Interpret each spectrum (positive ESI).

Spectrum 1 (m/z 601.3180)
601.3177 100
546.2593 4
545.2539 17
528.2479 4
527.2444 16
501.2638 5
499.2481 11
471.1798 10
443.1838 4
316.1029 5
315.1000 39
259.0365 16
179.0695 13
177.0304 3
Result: Tentative composition C28H51NaO10P+. A better scan would help confirm this. Estimated probability 0.80. tR 495 s.
Annotated peaks: m/z 471.1798 C20H33NaO9P+ | m/z 545.2539 C24H43NaO10P+ (loss of C4H8) | m/z 601.3177 C28H51NaO10P+ (precursor)

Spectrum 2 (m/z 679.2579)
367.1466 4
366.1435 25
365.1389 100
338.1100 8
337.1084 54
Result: Formula candidates: C33H43O15+ 0.29. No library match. tR 504 s.

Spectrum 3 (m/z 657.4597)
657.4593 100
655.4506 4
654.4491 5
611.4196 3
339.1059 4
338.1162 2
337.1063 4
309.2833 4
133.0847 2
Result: Tentative composition C34H66NaO10+. A better scan would help confirm this. tR 512 s.

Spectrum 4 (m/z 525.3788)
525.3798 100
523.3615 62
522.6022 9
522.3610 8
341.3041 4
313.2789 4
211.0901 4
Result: Tentative composition C28H54NaO7+. A better scan would help confirm this. tR 516 s.

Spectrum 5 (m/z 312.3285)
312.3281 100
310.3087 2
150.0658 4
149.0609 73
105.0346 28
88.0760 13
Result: Ion formula C20H42NO+; adduct and structure open. A better scan would help confirm this. tR 533 s.

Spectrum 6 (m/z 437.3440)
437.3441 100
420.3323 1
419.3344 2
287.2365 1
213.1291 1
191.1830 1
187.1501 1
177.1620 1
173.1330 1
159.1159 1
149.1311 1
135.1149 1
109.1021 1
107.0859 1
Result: Tentative composition C30H45O2+. Estimated probability 0.56. tR 535 s.
Annotated peaks: m/z 107.0859 C8H11+ | m/z 109.1021 C8H13+ | m/z 135.1149 C10H15+ | m/z 149.1311 C11H17+ | m/z 159.1159 C12H15+ | m/z 173.1330 C13H17+ | m/z 177.1620 C13H21+ | m/z 187.1501 C14H19+ | m/z 213.1291 C15H17O+ | m/z 287.2365 C20H31O+ | m/z 419.3344 C30H43O+ (loss of H2O) | m/z 437.3441 C30H45O2+ (precursor)

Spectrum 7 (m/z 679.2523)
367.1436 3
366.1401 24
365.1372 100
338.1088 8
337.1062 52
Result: Formula candidates: C40H39O10+ 0.16. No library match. tR 537 s.

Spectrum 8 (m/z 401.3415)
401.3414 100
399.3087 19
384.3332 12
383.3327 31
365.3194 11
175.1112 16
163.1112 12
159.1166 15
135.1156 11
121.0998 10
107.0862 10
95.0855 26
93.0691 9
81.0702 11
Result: Likely 7-Oxocholesterol, CC(C)CCCC(C)C1CCC2C3C(=O)C=C4CC(O)CCC4(C)C3CCC12C or a close isomer (C27H44O2, [M+H]+). A better scan would help confirm this. Estimated probability 0.77. tR 538 s.
Annotated peaks: m/z 81.0702 C6H9+ | m/z 93.0691 C7H9+ | m/z 95.0855 C7H11+ | m/z 107.0862 C8H11+ | m/z 121.0998 C9H13+ | m/z 135.1156 C10H15+ | m/z 159.1166 C12H15+ | m/z 163.1112 C11H15O+ | m/z 175.1112 C12H15O+ | m/z 365.3194 C27H41+ (loss of 2 H2O) | m/z 383.3327 C27H43O+ (loss of H2O) | m/z 401.3414 C27H45O2+ (precursor)
Structure candidates for C27H44O2 [M+H]+, most likely first: 7-Oxocholesterol, CC(C)CCCC(C)C1CCC2C3C(=O)C=C4CC(O)CCC4(C)C3CCC12C: 37% | 5alpha-Cholestane-3,6-dione, CC(C)CCCC(C)C1CCC2C3CC(=O)C4CC(=O)CCC4(C)C3CCC12C: 13% | cholesta-5,7-dien-3beta,25-diol, CC(CCCC(C)(C)O)C1CCC2C3=CC=C4CC(O)CCC4(C)C3CCC21C: 6% | CC(C)CCCC(C)C1CCC2C3C(C=O)=C4CC(O)CCC4(C)C3CCC12C: 6% | cholesta-5,7-dien-3beta,24S-diol, CC(C)C(O)CCC(C)C1CCC2C3=CC=C4CC(O)CCC4(C)C3CCC21C: 4% | other: 34%

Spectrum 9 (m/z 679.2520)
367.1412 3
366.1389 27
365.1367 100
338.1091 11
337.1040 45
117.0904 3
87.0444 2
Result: Formula candidates: C40H39O10+ 0.14. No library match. tR 540 s.

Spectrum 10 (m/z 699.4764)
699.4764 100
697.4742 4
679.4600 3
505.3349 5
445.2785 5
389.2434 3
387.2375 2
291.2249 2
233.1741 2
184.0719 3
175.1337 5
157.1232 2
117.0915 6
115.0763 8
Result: Tentatively the lipid PC 30:4 (C38H68NO8P, [M+H]+). What was isolated is the M+1 isotope of that ion. Estimated probability 0.50. tR 548 s.

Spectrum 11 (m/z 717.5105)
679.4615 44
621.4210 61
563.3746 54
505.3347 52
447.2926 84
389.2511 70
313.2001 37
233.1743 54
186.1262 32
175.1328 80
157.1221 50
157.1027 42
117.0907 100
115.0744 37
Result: Formula candidates: C39H74O9P+ 0.23; C46H69O6+ 0.17. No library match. tR 552 s.

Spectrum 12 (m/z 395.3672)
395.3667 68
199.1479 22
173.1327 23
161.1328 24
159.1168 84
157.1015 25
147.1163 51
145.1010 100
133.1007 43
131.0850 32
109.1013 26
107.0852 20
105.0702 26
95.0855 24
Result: Tentative composition C29H47+. Likely class: Steroids and steroid derivatives. Estimated probability 0.88. tR 555 s.
Annotated peaks: m/z 95.0855 C7H11+ | m/z 105.0702 C8H9+ | m/z 107.0852 C8H11+ | m/z 109.1013 C8H13+ | m/z 131.0850 C10H11+ | m/z 133.1007 C10H13+ | m/z 145.1010 C11H13+ | m/z 147.1163 C11H15+ | m/z 157.1015 C12H13+ | m/z 159.1168 C12H15+ | m/z 161.1328 C12H17+ | m/z 173.1327 C13H17+ | m/z 199.1479 C15H19+ | m/z 395.3667 C29H47+ (precursor)
Structure candidates, most likely first: Ikshusterol, CCC(CCC(C)C1CCC2C3C(O)C=C4CC(O)CCC4(C)C3CCC12C)C(C)C as [M+H-2H2O]+: 19% | Stigmast-4-ene-3,6-diol, CCC(CCC(C)C1CCC2C3CC(O)C4=CC(O)CCC4(C)C3CCC12C)C(C)C as [M+H-2H2O]+: 4% | CCC(CCC(C)C1CCC2C3C=CC4=CC=CCC4(C)C3CCC12C)C(C)C as [M+H]+: 4% | other: 73%

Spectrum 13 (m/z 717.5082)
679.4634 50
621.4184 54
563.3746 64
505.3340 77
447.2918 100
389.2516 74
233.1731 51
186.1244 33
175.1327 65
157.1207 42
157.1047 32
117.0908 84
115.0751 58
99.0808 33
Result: Formula candidates: C39H74O9P+ 0.39; C46H69O6+ 0.13. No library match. tR 556 s.

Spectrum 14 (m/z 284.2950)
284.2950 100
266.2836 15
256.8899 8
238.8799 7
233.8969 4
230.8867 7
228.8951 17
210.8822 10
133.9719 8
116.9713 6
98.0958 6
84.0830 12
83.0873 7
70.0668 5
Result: Likely formula C18H37NO ([M+H]+, ion C18H38NO+). tR 562 s.

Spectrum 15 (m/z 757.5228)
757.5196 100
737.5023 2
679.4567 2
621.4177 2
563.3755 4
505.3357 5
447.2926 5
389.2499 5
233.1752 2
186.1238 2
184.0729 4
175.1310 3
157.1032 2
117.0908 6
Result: Tentative composition C42H75N2NaO6P+. Another ion of the same compound would help confirm this. Estimated probability 0.85. tR 564 s.
Annotated peaks: m/z 117.0908 C6H13O2+ | m/z 175.1310 C9H19O3+ | m/z 186.1238 C11H17NNa+ | m/z 757.5196 C42H75N2NaO6P+ (precursor)

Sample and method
Organism: Homo sapiens
Mass spectrometer: maXis
Preparation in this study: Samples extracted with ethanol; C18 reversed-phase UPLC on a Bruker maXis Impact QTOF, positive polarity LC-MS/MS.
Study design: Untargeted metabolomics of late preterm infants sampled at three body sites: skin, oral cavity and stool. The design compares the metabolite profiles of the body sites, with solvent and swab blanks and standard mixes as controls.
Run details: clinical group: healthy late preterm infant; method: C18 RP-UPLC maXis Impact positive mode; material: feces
